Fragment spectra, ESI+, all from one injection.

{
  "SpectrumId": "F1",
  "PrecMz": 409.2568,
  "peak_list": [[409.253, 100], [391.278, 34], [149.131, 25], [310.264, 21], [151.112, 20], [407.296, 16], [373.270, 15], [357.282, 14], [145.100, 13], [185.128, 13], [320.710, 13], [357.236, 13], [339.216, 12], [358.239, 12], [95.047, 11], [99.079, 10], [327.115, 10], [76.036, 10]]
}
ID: Formula: undetermined. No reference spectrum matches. Elutes at 6.2 min.

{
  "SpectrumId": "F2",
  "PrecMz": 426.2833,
  "peak_list": [[279.232, 100, "C18H31O2+ loss of C5H9NO4"], [148.061, 19, "C5H10NO4+"], [137.133, 13, "C10H17+"], [280.231, 10], [195.144, 9], [149.129, 8], [209.154, 7, "C13H21O2+"], [173.133, 6, "C13H17+"], [273.129, 6], [81.069, 5, "C6H9+"], [401.257, 5], [95.085, 5, "C7H11+"], [173.075, 5], [419.179, 5], [424.776, 5], [256.082, 5, "C11H14NO6+ loss of C12H26"], [245.206, 5], [182.127, 4]]
}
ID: C23H40NO6+; most likely C23H39NO6 as [M+H]+. No structure assigned. This scan alone may not settle the call. Confidence 0.79. Elutes at 6.2 min.

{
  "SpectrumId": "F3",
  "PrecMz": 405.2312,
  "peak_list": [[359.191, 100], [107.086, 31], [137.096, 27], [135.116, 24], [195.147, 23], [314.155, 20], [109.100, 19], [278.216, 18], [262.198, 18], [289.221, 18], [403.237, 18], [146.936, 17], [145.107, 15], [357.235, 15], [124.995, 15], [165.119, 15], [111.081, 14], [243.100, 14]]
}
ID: Small ions: 137.096 C9H13O+, 107.086 C8H11+. Formula: undetermined. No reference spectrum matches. Elutes at 6.3 min.

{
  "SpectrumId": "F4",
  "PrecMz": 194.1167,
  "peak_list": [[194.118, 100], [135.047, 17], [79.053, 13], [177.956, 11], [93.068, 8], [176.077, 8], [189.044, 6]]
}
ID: Ion formula probably C11H16NO2+. This scan alone may not settle the call. Elutes at 6.4 min.

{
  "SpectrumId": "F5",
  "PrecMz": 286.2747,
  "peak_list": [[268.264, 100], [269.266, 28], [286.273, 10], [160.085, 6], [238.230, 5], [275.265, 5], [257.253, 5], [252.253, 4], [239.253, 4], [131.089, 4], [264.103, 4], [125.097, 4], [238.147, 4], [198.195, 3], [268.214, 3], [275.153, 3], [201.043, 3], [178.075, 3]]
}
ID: Ion formula C17H36NO2+; adduct and structure open. This scan alone may not settle the call. Elutes at 6.5 min.

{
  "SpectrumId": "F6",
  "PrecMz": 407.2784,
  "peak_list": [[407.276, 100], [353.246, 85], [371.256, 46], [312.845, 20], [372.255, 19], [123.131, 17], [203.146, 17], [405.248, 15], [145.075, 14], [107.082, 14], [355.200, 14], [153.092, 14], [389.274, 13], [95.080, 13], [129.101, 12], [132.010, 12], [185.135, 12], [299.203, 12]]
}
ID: Small ions: 107.082 C3H11N2O2+. Formula: undetermined. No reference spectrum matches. Elutes at 6.5 min.

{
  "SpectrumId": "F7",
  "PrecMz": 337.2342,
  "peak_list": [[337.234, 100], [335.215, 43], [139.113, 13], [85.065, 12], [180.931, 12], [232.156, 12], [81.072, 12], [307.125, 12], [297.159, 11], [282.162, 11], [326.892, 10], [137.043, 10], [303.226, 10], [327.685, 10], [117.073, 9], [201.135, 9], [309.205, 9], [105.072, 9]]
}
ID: Ion formula probably C18H34NaO4+. Another ion of the same compound would help confirm this. Elutes at 6.5 min.

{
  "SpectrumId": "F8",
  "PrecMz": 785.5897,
  "peak_list": [[357.278, 100, "C24H37O2+"], [358.281, 27], [184.074, 21], [437.193, 16], [375.291, 12], [782.573, 8], [783.575, 7], [785.591, 6, "precursor"], [438.198, 5], [201.164, 4, "C15H21+"], [355.271, 4], [339.272, 3], [376.293, 3], [373.278, 3]]
}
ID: Ion formula probably C48H81O8+. Confidence 0.61. Elutes at 6.6 min.

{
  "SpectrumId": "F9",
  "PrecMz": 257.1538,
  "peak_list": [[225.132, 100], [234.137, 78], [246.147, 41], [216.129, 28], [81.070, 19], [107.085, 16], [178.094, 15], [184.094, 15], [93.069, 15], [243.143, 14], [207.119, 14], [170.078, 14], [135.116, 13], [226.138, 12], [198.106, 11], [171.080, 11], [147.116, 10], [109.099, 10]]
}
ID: Small ions: 81.070 C6H9+. Formula: undetermined. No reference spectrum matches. Elutes at 6.7 min.

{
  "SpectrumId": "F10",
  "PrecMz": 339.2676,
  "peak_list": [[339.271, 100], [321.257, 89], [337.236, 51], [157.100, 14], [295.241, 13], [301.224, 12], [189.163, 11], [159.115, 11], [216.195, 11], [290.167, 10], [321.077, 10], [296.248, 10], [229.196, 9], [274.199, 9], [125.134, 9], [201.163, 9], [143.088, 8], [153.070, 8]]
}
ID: Mass differences fit H2O to 321.257. Formula: undetermined. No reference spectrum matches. Elutes at 6.8 min.

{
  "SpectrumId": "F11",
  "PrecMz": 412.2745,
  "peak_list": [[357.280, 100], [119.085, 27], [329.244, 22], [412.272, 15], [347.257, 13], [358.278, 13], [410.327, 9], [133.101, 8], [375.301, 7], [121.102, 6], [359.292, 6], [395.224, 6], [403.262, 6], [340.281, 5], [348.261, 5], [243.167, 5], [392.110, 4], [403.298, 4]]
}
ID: Small ions: 133.101 C10H13+, 121.102 C9H13+, 119.085 C9H11+. Formula: undetermined. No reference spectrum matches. Elutes at 6.8 min.

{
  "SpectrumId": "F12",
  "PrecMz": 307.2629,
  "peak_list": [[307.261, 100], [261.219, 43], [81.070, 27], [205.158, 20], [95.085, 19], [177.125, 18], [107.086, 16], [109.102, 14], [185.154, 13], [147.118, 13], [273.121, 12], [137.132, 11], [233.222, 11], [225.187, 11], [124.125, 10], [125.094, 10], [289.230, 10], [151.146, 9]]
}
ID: Ion formula C20H35O2+; adduct and structure open. Elutes at 6.8 min.

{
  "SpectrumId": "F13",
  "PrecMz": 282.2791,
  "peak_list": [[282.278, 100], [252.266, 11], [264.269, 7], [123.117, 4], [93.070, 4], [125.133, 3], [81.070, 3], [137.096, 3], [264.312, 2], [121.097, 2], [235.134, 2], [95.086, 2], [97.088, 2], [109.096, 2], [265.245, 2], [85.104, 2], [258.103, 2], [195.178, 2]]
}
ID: Ion formula C18H36NO+; adduct and structure open. Elutes at 7.0 min.

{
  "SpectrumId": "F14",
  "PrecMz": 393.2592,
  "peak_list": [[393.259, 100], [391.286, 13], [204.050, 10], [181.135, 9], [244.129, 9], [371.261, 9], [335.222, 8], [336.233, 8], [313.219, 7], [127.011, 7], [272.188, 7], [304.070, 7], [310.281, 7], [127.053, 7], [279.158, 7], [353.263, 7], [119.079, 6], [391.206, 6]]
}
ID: Ion formula probably C21H38NaO5+. This scan alone may not settle the call. Elutes at 7.0 min.

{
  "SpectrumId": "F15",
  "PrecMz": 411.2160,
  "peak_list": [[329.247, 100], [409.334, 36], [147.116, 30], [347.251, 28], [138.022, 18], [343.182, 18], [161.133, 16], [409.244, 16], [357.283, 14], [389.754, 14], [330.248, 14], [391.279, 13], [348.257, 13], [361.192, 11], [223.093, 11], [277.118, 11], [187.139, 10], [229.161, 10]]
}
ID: Ion formula probably C20H36NaO5S+. This scan alone may not settle the call. Elutes at 7.0 min.

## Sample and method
Sample origin: Mus musculus
MS platform: maXis
Preparation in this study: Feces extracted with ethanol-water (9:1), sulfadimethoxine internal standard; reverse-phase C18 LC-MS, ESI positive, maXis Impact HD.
Material: feces
Method: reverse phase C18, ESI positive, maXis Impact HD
Health: HCC
Antibiotics: none
Time: 11 months
Treatment: high-fat diet
Strain: C57Bl/6
Extract: ethanol-water (9:1)
Study: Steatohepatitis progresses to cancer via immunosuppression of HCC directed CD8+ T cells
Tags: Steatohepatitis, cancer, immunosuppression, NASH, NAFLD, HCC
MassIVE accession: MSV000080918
